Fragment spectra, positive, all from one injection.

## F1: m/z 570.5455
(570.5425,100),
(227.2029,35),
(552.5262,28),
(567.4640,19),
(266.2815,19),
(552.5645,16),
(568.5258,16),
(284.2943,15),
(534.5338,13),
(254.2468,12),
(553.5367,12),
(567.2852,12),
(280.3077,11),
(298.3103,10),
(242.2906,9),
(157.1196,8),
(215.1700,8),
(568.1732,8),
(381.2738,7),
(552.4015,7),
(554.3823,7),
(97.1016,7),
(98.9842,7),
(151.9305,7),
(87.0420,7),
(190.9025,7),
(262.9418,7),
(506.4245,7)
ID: The ion is C35H72NO4+. This scan alone may not settle the call. Eluted at 9.7 min.

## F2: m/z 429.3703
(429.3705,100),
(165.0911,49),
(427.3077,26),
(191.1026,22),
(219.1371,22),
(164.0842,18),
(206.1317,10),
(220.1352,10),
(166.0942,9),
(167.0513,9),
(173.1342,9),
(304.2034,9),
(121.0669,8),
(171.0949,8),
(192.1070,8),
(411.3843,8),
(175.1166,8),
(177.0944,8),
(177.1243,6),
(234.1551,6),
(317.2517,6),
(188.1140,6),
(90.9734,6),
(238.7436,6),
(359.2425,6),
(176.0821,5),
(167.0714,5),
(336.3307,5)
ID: The ion is C29H49O2+. This scan alone may not settle the call. Eluted at 9.7 min.

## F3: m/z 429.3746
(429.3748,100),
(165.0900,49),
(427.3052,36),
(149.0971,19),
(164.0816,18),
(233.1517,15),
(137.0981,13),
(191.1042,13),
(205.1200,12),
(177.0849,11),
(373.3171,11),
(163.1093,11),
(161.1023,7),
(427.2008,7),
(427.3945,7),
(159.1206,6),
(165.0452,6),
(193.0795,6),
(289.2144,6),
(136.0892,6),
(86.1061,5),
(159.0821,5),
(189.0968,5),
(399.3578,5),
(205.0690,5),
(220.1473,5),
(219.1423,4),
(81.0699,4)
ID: The ion is C29H49O2+. This scan alone may not settle the call. Eluted at 9.7 min.

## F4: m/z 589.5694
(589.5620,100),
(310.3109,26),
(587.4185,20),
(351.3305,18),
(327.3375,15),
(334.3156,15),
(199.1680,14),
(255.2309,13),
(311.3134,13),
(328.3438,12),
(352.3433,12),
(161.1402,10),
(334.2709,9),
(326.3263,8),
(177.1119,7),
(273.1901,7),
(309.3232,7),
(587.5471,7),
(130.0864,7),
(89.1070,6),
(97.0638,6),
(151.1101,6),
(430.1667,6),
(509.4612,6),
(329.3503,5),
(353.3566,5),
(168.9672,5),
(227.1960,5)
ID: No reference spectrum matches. No formula scored well. Small ions: 161.1402 C6H17N4O+, 130.0864 C6H12NO2+, 89.1070 C4H13N2+. Eluted at 9.7 min.

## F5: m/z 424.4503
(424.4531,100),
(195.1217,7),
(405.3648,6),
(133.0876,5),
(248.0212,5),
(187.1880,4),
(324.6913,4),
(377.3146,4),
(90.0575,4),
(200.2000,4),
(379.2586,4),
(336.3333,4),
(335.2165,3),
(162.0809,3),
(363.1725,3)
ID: Best ion formula, uncertain: C28H58NO+. This scan alone may not settle the call. Eluted at 9.9 min.

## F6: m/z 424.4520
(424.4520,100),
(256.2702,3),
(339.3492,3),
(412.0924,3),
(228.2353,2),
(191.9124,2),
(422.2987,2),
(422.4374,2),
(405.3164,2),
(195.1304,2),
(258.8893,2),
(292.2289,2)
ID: Best ion formula, uncertain: C28H58NO+. This scan alone may not settle the call. Eluted at 9.9 min.

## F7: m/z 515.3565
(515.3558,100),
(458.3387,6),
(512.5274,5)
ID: Best ion formula, uncertain: C28H51O8+. This scan alone may not settle the call. Eluted at 10.0 min.

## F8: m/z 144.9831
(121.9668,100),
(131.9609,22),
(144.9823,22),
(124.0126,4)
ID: The ion is C5H2N2NaS+. Some main peaks are unassigned, so the spectrum may be mixed. Eluted at 10.1 min.

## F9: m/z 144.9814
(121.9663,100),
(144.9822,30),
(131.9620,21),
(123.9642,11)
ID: Likely inorganic or metal-containing ion. (p = 0.80). Eluted at 10.1 min.

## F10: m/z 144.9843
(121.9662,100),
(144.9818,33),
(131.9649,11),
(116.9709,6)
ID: Likely inorganic or metal-containing ion. This scan alone may not settle the call. (p = 0.57). Eluted at 10.1 min.

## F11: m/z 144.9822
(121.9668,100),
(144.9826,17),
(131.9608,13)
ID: Best ion formula, uncertain: C5H2N2NaS+. This scan alone may not settle the call. Some main peaks are unassigned, so the spectrum may be mixed. Eluted at 10.2 min.

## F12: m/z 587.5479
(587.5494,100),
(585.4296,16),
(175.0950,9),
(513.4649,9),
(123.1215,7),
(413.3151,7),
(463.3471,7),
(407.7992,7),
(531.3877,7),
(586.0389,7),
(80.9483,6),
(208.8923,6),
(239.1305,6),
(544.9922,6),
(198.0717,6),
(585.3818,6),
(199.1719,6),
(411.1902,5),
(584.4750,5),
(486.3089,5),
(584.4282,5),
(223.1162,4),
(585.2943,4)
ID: Best ion formula, uncertain: C36H72N2NaO2+. Another ion of the same compound would help confirm this. Eluted at 10.2 min.

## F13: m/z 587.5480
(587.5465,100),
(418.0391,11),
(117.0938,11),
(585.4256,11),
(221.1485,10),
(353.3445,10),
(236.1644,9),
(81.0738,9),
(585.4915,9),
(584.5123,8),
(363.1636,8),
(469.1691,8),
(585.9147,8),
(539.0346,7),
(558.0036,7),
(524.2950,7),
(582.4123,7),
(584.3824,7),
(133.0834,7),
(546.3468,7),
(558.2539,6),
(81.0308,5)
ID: Best ion formula, uncertain: C36H72N2NaO2+. Another ion of the same compound would help confirm this. Eluted at 10.2 min.

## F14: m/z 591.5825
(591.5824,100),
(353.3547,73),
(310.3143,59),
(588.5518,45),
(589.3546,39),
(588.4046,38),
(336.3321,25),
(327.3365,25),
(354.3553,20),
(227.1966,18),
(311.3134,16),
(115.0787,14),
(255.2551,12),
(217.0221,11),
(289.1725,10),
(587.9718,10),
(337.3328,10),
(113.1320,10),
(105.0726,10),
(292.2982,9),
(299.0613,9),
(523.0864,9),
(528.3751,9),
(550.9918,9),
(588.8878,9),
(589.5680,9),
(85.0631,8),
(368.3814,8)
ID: Best ion formula, uncertain: C38H75N2O2+. Some main peaks are unassigned, so the spectrum may be mixed. Eluted at 10.3 min.

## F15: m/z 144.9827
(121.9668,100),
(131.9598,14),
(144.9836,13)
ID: Likely inorganic or metal-containing ion. (p = 0.80). Eluted at 10.3 min.

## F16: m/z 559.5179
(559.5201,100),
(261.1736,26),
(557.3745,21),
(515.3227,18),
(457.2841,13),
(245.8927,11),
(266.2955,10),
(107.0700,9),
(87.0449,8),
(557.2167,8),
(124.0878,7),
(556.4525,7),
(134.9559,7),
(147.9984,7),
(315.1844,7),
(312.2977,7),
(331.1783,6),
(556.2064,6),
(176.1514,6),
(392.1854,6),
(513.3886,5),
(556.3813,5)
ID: Best ion formula, uncertain: C34H68N2NaO2+. Another ion of the same compound would help confirm this. Eluted at 10.4 min.

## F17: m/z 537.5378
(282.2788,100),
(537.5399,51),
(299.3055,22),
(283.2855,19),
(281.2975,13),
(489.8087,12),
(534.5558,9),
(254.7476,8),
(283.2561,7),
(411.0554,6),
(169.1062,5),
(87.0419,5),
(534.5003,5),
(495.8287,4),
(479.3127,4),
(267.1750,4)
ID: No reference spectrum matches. Ranked ion formulas (unconfirmed): C34H69N2O2+ (score 0.17, explains 36%). Eluted at 10.4 min.

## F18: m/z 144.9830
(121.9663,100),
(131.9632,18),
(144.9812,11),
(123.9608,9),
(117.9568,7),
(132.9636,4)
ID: Likely inorganic or metal-containing ion. (p = 0.80). Eluted at 10.4 min.

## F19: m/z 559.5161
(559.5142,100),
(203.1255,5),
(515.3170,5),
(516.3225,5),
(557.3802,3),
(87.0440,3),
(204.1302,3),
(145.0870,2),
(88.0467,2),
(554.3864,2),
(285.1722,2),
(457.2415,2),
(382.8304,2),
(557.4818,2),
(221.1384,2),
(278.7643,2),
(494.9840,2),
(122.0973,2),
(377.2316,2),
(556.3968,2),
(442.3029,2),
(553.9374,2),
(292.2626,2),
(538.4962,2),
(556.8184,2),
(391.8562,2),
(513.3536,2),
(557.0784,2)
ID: Best ion formula, uncertain: C34H68N2NaO2+. Another ion of the same compound would help confirm this. Eluted at 10.4 min.

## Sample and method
Organism: Homo sapiens
Mass spectrometer: maXis
Study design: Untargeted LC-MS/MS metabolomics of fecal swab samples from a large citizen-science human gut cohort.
Material: feces
Extract: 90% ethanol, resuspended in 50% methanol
Study: AmericanGut3K dataset
MassIVE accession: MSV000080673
